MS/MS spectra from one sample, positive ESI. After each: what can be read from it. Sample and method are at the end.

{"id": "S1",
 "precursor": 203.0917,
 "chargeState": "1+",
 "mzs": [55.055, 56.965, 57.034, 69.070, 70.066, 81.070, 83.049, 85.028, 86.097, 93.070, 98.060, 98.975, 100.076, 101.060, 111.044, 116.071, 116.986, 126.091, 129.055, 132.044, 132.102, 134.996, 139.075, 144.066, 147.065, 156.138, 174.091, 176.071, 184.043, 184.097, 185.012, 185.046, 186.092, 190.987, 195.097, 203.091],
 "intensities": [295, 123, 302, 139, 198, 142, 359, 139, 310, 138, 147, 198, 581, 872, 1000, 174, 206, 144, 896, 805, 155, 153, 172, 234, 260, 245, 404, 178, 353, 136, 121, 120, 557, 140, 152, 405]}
Neutral losses: CH2O2 + H2O to 139.075, C6H10O4 to 57.034. By mass alone: 144.066 C6H10NO3+, 126.091 C7H12NO+, 93.070 C7H9+, 85.028 C4H5O2+, 83.049 C5H7O+, 81.070 C6H9+, 70.066 C4H8N+, 69.070 C5H9+, 57.034 C3H5O+, 55.055 C4H7+. Possible markers: 70.066 (proline immonium). No formula scored well. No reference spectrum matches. Eluted at 0.8 min.

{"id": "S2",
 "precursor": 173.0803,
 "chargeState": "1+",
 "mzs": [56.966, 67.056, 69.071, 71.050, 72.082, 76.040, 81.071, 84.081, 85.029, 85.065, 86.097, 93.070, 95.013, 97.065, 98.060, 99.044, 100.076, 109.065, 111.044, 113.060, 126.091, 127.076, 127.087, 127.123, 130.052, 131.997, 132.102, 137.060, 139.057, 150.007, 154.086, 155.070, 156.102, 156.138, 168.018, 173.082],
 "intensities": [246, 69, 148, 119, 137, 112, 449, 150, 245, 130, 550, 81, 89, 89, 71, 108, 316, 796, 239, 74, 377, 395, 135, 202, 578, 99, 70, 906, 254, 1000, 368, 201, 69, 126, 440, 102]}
Neutral losses: H2O to 155.070, 2 H2O to 137.060, CH2O2 to 127.076, CH2O2 + H2O to 109.065. By mass alone: 155.070 C8H11O3+, 127.087 C6H11N2O+, 127.076 C7H11O2+, 113.060 C6H9O2+, 93.070 C7H9+, 85.065 C5H9O+, 85.029 C4H5O2+. No formula scored well. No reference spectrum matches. Eluted at 0.7 min.

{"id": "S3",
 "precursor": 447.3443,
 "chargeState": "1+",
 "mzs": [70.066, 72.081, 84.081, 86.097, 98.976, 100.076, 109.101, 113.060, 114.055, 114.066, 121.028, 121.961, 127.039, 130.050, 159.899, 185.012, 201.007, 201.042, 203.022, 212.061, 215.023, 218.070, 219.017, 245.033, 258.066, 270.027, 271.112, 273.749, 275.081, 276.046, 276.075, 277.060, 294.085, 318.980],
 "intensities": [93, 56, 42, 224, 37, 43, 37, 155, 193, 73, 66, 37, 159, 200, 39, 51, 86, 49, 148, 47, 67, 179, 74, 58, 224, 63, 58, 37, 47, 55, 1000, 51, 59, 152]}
By mass alone: 130.050 C5H8NO3+, 114.055 C5H8NO2+, 86.097 C5H12N+, 72.081 C4H10N+, 70.066 C4H8N+. Possible markers: 86.097 (leucine or isoleucine immonium). No formula scored well. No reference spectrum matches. Eluted at 0.7 min.

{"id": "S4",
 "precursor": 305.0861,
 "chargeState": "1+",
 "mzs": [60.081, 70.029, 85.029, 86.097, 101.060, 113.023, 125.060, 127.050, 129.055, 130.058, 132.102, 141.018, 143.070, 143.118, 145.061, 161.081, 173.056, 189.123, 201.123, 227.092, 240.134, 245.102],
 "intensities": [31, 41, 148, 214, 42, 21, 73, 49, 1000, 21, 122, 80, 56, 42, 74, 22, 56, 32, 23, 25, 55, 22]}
Neutral losses: C6H8O6 to 129.055. By mass alone: 173.056 C6H9N2O4+, 145.061 C5H9N2O3+, 125.060 C7H9O2+, 86.097 C5H12N+, 85.029 C4H5O2+. Possible markers: 86.097 (leucine or isoleucine immonium). No formula scored well. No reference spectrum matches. Eluted at 0.7 min.

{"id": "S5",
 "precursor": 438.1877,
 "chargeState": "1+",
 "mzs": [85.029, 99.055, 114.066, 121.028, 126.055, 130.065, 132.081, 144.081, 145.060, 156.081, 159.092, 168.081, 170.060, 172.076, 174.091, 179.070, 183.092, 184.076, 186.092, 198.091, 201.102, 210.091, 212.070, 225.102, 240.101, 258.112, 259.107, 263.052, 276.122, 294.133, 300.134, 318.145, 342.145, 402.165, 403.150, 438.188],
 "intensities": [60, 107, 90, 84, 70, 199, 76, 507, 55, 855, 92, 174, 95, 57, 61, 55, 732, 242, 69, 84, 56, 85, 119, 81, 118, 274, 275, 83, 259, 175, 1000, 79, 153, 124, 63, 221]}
Likely formula C20H27N3O8 ([M+H]+, ion C20H28N3O8+). A better scan would help confirm this. Estimated probability 0.75. Eluted at 0.8 min.
Peak assignments: 85.029: C4H5O2+; 99.055: C4H7N2O+; 114.066: C4H8N3O+; 121.028: C7H5O2+; 126.055: C6H8NO2+; 130.065: C9H8N+; 132.081: C9H10N+; 144.081: C10H10N+; 145.060: C5H9N2O3+; 156.081: C11H10N+; 159.092: C10H11N2+; 168.081: C12H10N+; 170.060: C11H8NO+; 172.076: C11H10NO+; 174.091: C11H12NO+; 179.070: C10H11O3+; 183.092: C12H11N2+; 184.076: C12H10NO+; 186.092: C12H12NO+; 198.091: C13H12NO+; 201.102: C12H13N2O+; 210.091: C14H12NO+; 212.070: C13H10NO2+; 225.102: C14H13N2O+; 240.101: C15H14NO2+ (C5H14N2O6 lost); 258.112: C15H16NO3+ (C5H12N2O5 lost); 259.107: C14H15N2O3+ (C6H13NO5 lost); 263.052: C8H11N2O8+ (C12H17N lost); 276.122: C15H18NO4+ (C5H10N2O4 lost); 294.133: C15H20NO5+ (C5H8N2O3 lost); 300.134: C16H18N3O3+ (C4H10O5 lost); 318.145: C16H20N3O4+ (C4H8O4 lost); 342.145: C18H20N3O4+ (C2H8O4 lost); 402.165: C20H24N3O6+ (2 H2O lost); 403.150: C20H23N2O7+ (H2O + NH3 lost); 438.188: C20H28N3O8+ precursor

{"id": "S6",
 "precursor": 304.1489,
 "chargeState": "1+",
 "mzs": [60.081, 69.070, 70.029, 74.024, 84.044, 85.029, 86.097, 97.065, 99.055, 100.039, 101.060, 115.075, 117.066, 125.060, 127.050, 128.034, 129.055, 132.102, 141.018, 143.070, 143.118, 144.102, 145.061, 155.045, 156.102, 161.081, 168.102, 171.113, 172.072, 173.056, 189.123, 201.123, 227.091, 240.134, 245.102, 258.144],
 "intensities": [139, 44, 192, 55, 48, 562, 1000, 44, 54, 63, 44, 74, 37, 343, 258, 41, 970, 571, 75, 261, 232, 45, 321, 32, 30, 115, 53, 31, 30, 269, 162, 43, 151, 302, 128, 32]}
Likely formula C12H21N3O6 ([M+H]+, ion C12H22N3O6+). A better scan would help confirm this. Estimated probability 0.85. Eluted at 0.8 min.
Peak assignments: 60.081: C3H10N+; 69.070: C5H9+; 70.029: C3H4NO+; 74.024: C2H4NO2+; 84.044: C4H6NO+; 85.029: C4H5O2+; 86.097: C5H12N+; 97.065: C6H9O+; 99.055: C4H7N2O+; 100.039: C4H6NO2+; 101.060: C5H9O2+; 115.075: C6H11O2+ (C6H11N3O4 lost); 125.060: C7H9O2+ (C5H13N3O4 lost); 127.050: C5H7N2O2+ (C7H15NO4 lost); 128.034: C5H6NO3+ (C7H16N2O3 lost); 129.055: C6H9O3+ (C6H13N3O3 lost); 132.102: C6H14NO2+ (C6H8N2O4 lost); 141.018: C6H5O4+ (C6H17N3O2 lost); 143.070: C7H11O3+ (C5H11N3O3 lost); 143.118: C7H15N2O+ (C5H7NO5 lost); 144.102: C7H14NO2+ (C5H8N2O4 lost); 145.061: C5H9N2O3+ (C7H13NO3 lost); 161.081: C7H13O4+ (C5H9N3O2 lost); 168.102: C9H14NO2+ (C3H8N2O4 lost); 173.056: C6H9N2O4+ (C6H13NO2 lost); 189.123: C8H17N2O3+ (C4H5NO3 lost); 201.123: C9H17N2O3+ (C3H5NO3 lost); 227.091: C11H15O5+ (CH7N3O lost); 240.134: C11H18N3O3+ (CH2O2 + H2O lost); 245.102: C11H17O6+ (CH5N3 lost)

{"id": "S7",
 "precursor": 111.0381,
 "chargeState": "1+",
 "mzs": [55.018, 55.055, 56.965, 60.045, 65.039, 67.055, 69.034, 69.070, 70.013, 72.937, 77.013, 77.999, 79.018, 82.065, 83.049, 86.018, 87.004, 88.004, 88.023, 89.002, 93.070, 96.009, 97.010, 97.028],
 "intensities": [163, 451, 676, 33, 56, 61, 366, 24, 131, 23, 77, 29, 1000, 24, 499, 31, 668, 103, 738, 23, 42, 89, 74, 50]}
No formula scored well. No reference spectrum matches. Eluted at 0.8 min.

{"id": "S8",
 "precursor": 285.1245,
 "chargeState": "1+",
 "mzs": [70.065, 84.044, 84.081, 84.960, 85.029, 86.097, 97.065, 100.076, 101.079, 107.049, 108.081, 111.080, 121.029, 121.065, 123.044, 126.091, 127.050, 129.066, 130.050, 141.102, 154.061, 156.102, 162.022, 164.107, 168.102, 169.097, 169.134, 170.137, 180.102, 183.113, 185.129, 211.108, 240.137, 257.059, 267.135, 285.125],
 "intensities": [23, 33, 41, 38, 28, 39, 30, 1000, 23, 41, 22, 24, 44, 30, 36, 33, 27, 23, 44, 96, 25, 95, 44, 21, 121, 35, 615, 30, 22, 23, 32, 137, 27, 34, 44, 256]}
Likely formula C13H20N2O3S ([M+H]+, ion C13H21N2O3S+). Estimated probability 0.77. Eluted at 0.8 min.
Peak assignments: 84.081: C5H10N+; 100.076: C5H10NO+ (C8H11NO2S lost); 107.049: C7H7O+ (C6H14N2O2S lost); 121.029: C7H5O2+ (C6H16N2OS lost); 130.050: C5H8NO3+ (C8H13NS lost); 141.102: C7H13N2O+ (C6H8O2S lost); 156.102: C8H14NO2+ (C5H7NOS lost); 162.022: C5H8NO3S+ (C8H13N lost); 168.102: C9H14NO2+ (C4H7NOS lost); 169.134: C9H17N2O+ (C4H4O2S lost); 211.108: C10H15N2O3+ (C3H6S lost); 285.125: C13H21N2O3S+ precursor
Chance of each structure for C13H20N2O3S [M+H]+: CC(=O)NCCCNCc1ccc(S(C)(=O)=O)cc1 (in silico) (0.16); something else (0.84)

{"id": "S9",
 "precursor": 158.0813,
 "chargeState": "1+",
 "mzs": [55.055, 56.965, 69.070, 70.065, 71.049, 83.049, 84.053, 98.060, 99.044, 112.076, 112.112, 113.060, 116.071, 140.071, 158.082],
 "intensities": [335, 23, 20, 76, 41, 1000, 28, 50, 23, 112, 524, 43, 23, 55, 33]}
Likely formula C7H11NO3 ([M+H]+, ion C7H12NO3+). Estimated probability 0.90. Eluted at 0.7 min.
Peak assignments: 55.055: C4H7+ (C3H5NO3 lost); 70.065: C4H8N+ (C3H4O3 lost); 71.049: C4H7O+ (C3H5NO2 lost); 83.049: C5H7O+ (C2H5NO2 lost); 98.060: C5H8NO+ (C2H4O2 lost); 112.076: C6H10NO+ (CH2O2 lost); 113.060: C6H9O2+ (CH3NO lost); 140.071: C7H10NO2+ (H2O lost); 158.082: C7H12NO3+ precursor
Chance of each structure for C7H11NO3 [M+H]+: Tiglylglycine, CC=C(C)C(=O)NCC(=O)O (0.18); CC(C)=CC(=O)NCC(=O)O (0.07); something else (0.75)

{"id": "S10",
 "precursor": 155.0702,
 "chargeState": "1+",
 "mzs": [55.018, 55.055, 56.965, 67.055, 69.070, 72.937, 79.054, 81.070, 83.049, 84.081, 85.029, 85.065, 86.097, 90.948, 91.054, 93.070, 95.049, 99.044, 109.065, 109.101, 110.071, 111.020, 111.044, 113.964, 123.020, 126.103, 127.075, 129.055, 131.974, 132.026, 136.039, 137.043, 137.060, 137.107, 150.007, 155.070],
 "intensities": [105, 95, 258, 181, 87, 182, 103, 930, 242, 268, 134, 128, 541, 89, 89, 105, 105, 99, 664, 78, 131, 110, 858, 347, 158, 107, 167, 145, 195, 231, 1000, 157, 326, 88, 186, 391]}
Neutral losses: H2O to 137.060, CO to 127.075, CH2O2 to 109.065, C2H2O3 to 81.070. By mass alone: 99.044 C5H7O2+, 93.070 C7H9+, 91.054 C7H7+, 85.065 C5H9O+, 85.029 C4H5O2+, 83.049 C5H7O+, 81.070 C6H9+, 79.054 C6H7+, 69.070 C5H9+, 67.055 C5H7+, 55.055 C4H7+, 55.018 C3H3O+. No formula scored well. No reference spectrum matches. Eluted at 0.8 min.

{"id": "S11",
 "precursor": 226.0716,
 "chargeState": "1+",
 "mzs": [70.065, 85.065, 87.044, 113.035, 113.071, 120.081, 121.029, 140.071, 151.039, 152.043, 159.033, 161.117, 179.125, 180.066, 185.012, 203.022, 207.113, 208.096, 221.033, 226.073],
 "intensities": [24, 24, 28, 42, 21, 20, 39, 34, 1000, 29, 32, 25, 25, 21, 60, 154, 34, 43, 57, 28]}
Composition C10H12NO5+; not identified further. Likely class: Carboxylic acids and derivatives. A better scan would help confirm this. Estimated probability 0.97. Eluted at 0.8 min.
Peak assignments: 151.039: C8H7O3+ (C2H5NO2 lost); 226.073: C10H12NO5+ precursor

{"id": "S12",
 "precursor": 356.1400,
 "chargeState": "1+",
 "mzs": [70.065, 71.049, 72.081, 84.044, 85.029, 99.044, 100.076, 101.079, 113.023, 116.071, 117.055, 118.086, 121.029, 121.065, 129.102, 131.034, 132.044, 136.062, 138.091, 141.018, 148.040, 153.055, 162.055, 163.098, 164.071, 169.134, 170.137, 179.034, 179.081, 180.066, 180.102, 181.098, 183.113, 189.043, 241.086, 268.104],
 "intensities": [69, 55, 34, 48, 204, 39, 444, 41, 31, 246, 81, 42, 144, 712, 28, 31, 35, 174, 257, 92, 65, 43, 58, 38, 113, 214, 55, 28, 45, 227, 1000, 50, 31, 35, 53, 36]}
By mass alone: 138.091 C8H12NO+, 117.055 C5H9O3+, 116.071 C5H10NO2+, 85.029 C4H5O2+, 71.049 C4H7O+, 70.065 C4H8N+. No formula scored well. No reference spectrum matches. Eluted at 0.8 min.

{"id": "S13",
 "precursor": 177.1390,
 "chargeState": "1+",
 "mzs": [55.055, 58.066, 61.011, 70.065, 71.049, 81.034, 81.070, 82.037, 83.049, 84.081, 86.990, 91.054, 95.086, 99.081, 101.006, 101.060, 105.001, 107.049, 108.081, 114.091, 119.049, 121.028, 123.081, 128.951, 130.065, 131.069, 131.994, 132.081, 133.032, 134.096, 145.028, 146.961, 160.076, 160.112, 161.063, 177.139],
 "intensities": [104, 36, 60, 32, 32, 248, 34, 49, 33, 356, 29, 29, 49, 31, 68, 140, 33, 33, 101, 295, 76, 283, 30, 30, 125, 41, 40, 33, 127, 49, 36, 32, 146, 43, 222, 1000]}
Best ion formula, uncertain: C11H17N2+. Eluted at 0.8 min.

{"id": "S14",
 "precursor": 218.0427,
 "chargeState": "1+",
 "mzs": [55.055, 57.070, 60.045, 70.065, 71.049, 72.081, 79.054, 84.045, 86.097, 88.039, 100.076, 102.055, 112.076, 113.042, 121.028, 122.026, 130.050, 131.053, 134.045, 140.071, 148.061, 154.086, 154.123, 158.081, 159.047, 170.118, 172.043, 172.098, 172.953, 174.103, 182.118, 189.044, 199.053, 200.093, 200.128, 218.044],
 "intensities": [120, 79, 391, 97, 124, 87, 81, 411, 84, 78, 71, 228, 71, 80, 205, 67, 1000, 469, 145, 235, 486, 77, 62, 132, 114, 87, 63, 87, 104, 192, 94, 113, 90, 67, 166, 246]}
Best ion formula, uncertain: C9H9NNaO4+. This ion alone may not settle the call. Eluted at 0.8 min.

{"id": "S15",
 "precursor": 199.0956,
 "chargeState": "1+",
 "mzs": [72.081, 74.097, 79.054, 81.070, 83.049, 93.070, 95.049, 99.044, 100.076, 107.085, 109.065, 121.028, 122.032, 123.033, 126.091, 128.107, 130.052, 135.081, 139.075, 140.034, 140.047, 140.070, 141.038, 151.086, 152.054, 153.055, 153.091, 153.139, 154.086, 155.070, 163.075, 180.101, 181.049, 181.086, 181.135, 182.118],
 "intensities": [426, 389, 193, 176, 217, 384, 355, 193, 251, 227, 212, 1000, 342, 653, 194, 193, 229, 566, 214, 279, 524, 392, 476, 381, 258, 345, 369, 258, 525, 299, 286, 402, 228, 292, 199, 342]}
Best ion formula, uncertain: C10H15O4+. Eluted at 0.8 min.

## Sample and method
Organism or sample type: Homo sapiens
Acquired on: Q Exactive
Method: C18 positive ESI, Q Exactive
Material: urine
Extract: methanol
Clinical group: healthy
Dataset: Amerindians UrbanizationGradient
Accession: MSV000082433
